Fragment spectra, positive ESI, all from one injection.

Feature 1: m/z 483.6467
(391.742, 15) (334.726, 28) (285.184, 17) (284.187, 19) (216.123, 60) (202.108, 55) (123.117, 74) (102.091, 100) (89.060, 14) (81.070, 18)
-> Small ions: 123.117 C9H15+, 102.091 C5H12NO+, 89.060 C4H9O2+, 81.070 C6H9+. No confident formula. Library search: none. The spectrum may be mixed. Observed at 218 s. Energy setting: 30.

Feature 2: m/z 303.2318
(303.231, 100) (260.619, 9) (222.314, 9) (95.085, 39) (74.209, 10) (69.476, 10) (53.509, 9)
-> Composition C20H31O2+; not identified further. This scan alone may not settle the call. Observed at 218 s. Energy setting: 30.

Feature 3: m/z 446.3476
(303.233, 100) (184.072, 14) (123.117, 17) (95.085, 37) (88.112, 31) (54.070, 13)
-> Tentative composition C24H48NO6+. This ion alone may not settle the call. Much of the strong signal is not assigned to this ion. The spectrum may be mixed. Observed at 218 s. Energy setting: 30.

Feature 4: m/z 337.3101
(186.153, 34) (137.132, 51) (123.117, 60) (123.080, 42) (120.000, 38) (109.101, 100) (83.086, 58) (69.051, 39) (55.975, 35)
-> A weak lead: FA 20:2 ethyl ester, C22H40O2, [M+H]+. The spectrum may be mixed. Observed at 218 s. Energy setting: 30.
Annotated peaks: m/z 83.086 C6H11+; m/z 109.101 C8H13+; m/z 123.080 C8H11O+; m/z 123.117 C9H15+; m/z 137.132 C10H17+

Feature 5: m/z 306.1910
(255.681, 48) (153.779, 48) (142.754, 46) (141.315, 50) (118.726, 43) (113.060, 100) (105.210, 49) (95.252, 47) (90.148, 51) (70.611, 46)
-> Composition C14H28NO6+; not identified further. This scan alone may not settle the call. Much of the strong signal is not assigned to this ion. Observed at 218 s. Energy setting: 30.

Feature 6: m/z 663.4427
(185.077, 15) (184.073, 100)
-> A weak lead: PS O-28:2, C34H64NO9P, [M+H]+. The selected precursor is its M+1 isotope peak. The spectrum may be mixed. Observed at 219 s. Energy setting: 30.

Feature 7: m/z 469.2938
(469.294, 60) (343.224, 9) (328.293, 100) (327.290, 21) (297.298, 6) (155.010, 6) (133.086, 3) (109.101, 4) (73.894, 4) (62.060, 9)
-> Tentative composition C27H42NaO5+. This ion alone may not settle the call. Much of the strong signal is not assigned to this ion. The spectrum may be mixed. Observed at 219 s. Energy setting: 30.

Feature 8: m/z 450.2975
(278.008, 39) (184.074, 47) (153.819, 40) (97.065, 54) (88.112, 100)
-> Tentative composition C22H45NO6P+. This ion alone may not settle the call. The spectrum may be mixed. Observed at 219 s. Energy setting: 30.
Annotated peaks: m/z 88.112 C5H14N+; m/z 97.065 C6H9O+

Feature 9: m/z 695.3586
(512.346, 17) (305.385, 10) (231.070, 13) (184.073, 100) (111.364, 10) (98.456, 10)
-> Tentative composition C35H57N2O8P2+. This ion alone may not settle the call. Observed at 219 s. Energy setting: 30.
Annotated peaks: m/z 184.073 C5H15NO4P+

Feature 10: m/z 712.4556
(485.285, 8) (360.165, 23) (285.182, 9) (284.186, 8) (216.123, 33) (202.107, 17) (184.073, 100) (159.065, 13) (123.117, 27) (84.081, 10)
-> A weak lead: PS O-32:5, C38H66NO9P, [M+H]+. The spectrum may be mixed. Observed at 219 s. Energy setting: 30.
Annotated peaks: m/z 84.081 C5H10N+; m/z 123.117 C9H15+; m/z 159.065 C7H11O4+; m/z 184.073 C5H15NO4P+; m/z 202.107 C9H16NO4+; m/z 216.123 C10H18NO4+; m/z 284.186 C15H26NO4+; m/z 285.182 C12H30O5P+; m/z 485.285 C22H46O9P+

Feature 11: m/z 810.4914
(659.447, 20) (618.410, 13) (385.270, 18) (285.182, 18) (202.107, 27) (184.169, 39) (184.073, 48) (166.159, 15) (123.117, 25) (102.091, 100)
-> Small ions: 166.159 C11H20N+, 123.117 C9H15+, 102.091 C5H12NO+. No confident formula. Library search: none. The spectrum may be mixed. Observed at 220 s. Energy setting: 30.

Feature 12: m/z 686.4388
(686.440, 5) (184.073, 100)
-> Probably PS O-30:4, C36H64NO9P, as [M+H]+. Observed at 220 s. Energy setting: 30.
Annotated peaks: m/z 184.073 C5H15NO4P+; m/z 686.440 C36H65NO9P+ (precursor)

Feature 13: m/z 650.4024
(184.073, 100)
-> Probably PC 24:2;O2, C32H61NO10P, as [M]+. Observed at 220 s. Energy setting: 30.
Annotated peaks: m/z 184.073 C5H15NO4P+

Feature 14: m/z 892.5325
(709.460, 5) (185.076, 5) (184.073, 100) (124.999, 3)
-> Tentative composition C46H80NNaO12P+. This ion alone may not settle the call. Observed at 220 s. Energy setting: 30.
Annotated peaks: m/z 709.460 C34H71NaO11P+

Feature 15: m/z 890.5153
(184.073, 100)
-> Tentative composition C46H78NNaO12P+. This ion alone may not settle the call. Observed at 221 s. Energy setting: 30.

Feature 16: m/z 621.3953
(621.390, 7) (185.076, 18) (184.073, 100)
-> Composition C31H59NO9P+; not identified further. Class: Glycerophospholipids. The selected precursor is its M+1 isotope peak. Observed at 221 s. Energy setting: 30.

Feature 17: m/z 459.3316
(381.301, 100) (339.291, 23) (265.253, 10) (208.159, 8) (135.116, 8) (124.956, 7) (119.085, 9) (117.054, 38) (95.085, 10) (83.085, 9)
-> Ion C25H47O7+, likely [M+H]+ of C25H46O7; structure open. Observed at 221 s. Energy setting: 30.

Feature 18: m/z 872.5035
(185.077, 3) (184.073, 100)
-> Tentative composition C46H76NNaO11P+. This ion alone may not settle the call. The spectrum may be mixed. Observed at 221 s. Energy setting: 30.

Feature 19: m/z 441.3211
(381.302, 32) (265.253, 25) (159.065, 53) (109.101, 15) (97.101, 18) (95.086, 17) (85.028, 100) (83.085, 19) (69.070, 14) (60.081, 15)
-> Tentative composition C25H45O6+. Observed at 222 s. Energy setting: 30.
Annotated peaks: m/z 69.070 C5H9+; m/z 83.085 C6H11+; m/z 85.028 C4H5O2+; m/z 95.086 C7H11+; m/z 97.101 C7H13+; m/z 109.101 C8H13+; m/z 159.065 C7H11O4+; m/z 265.253 C18H33O+

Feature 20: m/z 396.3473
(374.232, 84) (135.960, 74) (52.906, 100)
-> Tentative composition C24H46NO3+. This scan alone may not settle the call. Much of the strong signal is not assigned to this ion. Observed at 222 s. Energy setting: 30.

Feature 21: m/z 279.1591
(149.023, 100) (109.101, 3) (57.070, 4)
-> Ion C16H23O4+, likely [M+H]+ of C16H22O4; structure open. Class: Benzene and substituted derivatives. Observed at 222 s. Energy setting: 30.
Annotated peaks: m/z 149.023 C8H5O3+
Structure candidates for C16H22O4 [M+H]+, most likely first: Dibutyl phthalate, CCCCOC(=O)c1ccccc1C(=O)OCCCC, p=0.32; Diisobutyl phthalate, CC(C)COC(=O)c1ccccc1C(=O)OCC(C)C, p=0.05; Octyl hydrogen phthalate, CCCCCCCCOC(=O)c1ccccc1C(=O)O, p=0.03; none of these, p=0.60

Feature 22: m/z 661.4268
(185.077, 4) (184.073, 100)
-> A weak lead: PS 28:1, C34H64NO10P, [M+H-H2O]+. The selected precursor is its M+1 isotope peak. Observed at 222 s. Energy setting: 30.

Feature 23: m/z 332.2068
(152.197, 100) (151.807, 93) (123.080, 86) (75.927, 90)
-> Tentative composition C16H30NO6+. This scan alone may not settle the call. Much of the strong signal is not assigned to this ion. Observed at 223 s. Energy setting: 30.

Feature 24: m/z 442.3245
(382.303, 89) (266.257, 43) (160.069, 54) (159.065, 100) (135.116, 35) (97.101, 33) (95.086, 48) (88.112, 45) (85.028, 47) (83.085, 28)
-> Tentative composition C25H45O6+. The selected precursor is its M+1 isotope peak. Observed at 223 s. Energy setting: 30.

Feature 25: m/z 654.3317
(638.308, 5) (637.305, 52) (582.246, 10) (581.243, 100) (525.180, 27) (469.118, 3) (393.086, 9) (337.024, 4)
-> Tentatively CC(C)(C)c1ccc(OP2(=O)OCC3(CO2)COP(=O)(Oc2ccc(C(C)(C)C)cc2C(C)(C)C)OC3)c(C(C)(C)C)c1 or a related isomer (C33H50O8P2, [M+NH4]+). This scan alone may not settle the call. Observed at 223 s. Energy setting: 30.
Annotated peaks: m/z 337.024 C11H15O8P2+; m/z 393.086 C15H23O8P2+; m/z 525.180 C25H35O8P2+; m/z 581.243 C29H43O8P2+; m/z 637.305 C33H51O8P2+
Structure candidates for C33H50O8P2 [M+NH4]+, most likely first: CC(C)(C)c1ccc(OP2(=O)OCC3(CO2)COP(=O)(Oc2ccc(C(C)(C)C)cc2C(C)(C)C)OC3)c(C(C)(C)C)c1, p=0.36; CC(C)(C)c1cccc(C(C)(C)C)c1OP1(=O)OCC2(CO1)COP(=O)(Oc1c(C(C)(C)C)cccc1C(C)(C)C)OC2 (in silico), p=0.05; none of these, p=0.59

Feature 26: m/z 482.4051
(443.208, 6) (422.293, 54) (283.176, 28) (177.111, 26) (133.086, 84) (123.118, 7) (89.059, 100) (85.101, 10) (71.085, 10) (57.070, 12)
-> Ion C25H56NO7+, likely [M+NH4]+ of C25H52O7; structure open. Class: Organooxygen compounds. Observed at 223 s. Energy setting: 30.
Annotated peaks: m/z 57.070 C4H9+; m/z 71.085 C5H11+; m/z 85.101 C6H13+; m/z 123.118 C9H15+
Structure candidates for C25H52O7 [M+NH4]+, most likely first: CCCCCCCCCCCCCOCCOCCOCCOCCOCCOCCO, p=0.28; CCCCCCCCCCCC(C)OCCOCCOCCOCCOCCOCCO (in silico), p=0.06; none of these, p=0.66

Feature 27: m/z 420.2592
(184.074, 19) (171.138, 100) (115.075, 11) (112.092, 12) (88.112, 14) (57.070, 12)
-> Tentative composition C20H38NO8+. This ion alone may not settle the call. The spectrum may be mixed. Observed at 224 s. Energy setting: 30.
Annotated peaks: m/z 57.070 C4H9+; m/z 88.112 C5H14N+; m/z 115.075 C6H11O2+; m/z 171.138 C10H19O2+; m/z 184.074 C9H12O4+•

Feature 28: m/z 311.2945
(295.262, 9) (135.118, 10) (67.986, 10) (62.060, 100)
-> Composition C20H39O2+; not identified further. This scan alone may not settle the call. Much of the strong signal is not assigned to this ion. Observed at 224 s. Energy setting: 30.

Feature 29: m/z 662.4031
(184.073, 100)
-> Ion C33H61NO10P+, likely [M+H]+ of C33H60NO10P; structure open. Class: Glycerophospholipids. The spectrum may be mixed. Observed at 224 s. Energy setting: 30.
Annotated peaks: m/z 184.073 C5H15NO4P+

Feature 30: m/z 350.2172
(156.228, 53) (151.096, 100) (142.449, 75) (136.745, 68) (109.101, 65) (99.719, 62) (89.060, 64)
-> Tentative composition C16H32NO7+. This scan alone may not settle the call. Much of the strong signal is not assigned to this ion. Observed at 224 s. Energy setting: 30.

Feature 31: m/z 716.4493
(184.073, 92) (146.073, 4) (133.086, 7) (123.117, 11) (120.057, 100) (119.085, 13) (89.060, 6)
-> Small ions: 133.086 C6H13O3+, 123.117 C9H15+, 89.060 C4H9O2+. No confident formula. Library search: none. The spectrum may be mixed. Observed at 224 s. Energy setting: 30.

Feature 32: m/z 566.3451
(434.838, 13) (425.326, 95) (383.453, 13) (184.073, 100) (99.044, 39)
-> Tentative composition C27H53NO9P+. Class: Glycerophospholipids. Observed at 224 s. Energy setting: 30.
Annotated peaks: m/z 99.044 C5H7O2+; m/z 184.073 C5H15NO4P+; m/z 425.326 C25H45O5+

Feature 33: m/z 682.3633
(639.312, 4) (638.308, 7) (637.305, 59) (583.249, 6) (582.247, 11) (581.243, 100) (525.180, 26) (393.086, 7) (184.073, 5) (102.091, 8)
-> Neutral losses: C2H7N to 637.305. Formula candidates: C31H56NO15+ (score 0.53, explains 70%). If C31H56NO15+: assigned ions: 637.305 C29H49O15+, 581.243 C25H41O15+, 525.180 C21H33O15+, 393.086 C11H21O15+. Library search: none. Observed at 225 s. Energy setting: 30.

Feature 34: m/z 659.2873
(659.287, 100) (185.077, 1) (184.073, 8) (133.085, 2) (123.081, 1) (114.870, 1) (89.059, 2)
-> Small ions: 133.085 C6H13O3+, 123.081 C8H11O+, 89.059 C4H9O2+. No confident formula. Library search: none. Observed at 225 s. Energy setting: 30.

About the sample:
Acquired on: Thermo Orbitrap ID-X Tribrid
Study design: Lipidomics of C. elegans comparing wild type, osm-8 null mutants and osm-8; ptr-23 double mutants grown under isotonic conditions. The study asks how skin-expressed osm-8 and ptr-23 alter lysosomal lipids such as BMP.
Sample metadata: run type: pooled QC; method: positive mode lipidomics, C18; material: Worms; chromatography: Reversed phase; Thermo Accucore Vanquish C18+ UHPLC (100 x 2.1mm, 1.5um)
Study: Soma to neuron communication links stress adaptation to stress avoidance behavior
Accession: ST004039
